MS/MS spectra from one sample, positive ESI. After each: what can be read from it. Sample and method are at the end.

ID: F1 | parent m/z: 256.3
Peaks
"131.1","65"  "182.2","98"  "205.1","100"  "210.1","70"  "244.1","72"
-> Best ion formula, uncertain: C17H38N+. tR 9.2 min.

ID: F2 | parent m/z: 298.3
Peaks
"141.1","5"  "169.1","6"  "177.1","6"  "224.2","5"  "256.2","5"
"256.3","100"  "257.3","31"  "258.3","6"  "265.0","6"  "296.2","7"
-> Best ion formula, uncertain: C20H44N+. tR 9.4 min.

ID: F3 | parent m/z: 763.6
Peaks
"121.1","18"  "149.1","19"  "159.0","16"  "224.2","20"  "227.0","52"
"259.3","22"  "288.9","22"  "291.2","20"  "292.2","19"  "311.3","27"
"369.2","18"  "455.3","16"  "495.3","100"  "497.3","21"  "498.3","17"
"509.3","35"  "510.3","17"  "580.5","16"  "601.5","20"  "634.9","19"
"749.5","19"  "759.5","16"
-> Best ion formula, uncertain: C44H84NaO8+. This scan alone may not settle the call. tR 10.0 min.

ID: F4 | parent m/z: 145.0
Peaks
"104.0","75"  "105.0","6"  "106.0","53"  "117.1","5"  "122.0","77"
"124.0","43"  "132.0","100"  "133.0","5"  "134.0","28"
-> Reads as inorganic or metal-containing ion. tR 11.1 min.

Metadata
Organism or sample type: Cyanobacteria
MS platform: maXis
Preparation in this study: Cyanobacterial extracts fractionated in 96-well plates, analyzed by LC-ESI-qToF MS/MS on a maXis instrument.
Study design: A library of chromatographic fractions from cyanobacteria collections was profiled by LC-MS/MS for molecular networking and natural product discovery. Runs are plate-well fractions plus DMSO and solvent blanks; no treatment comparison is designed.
Sample: method: LC-ESI-qToF MS/MS, maXis
Data set: Cyanobacteria
Repository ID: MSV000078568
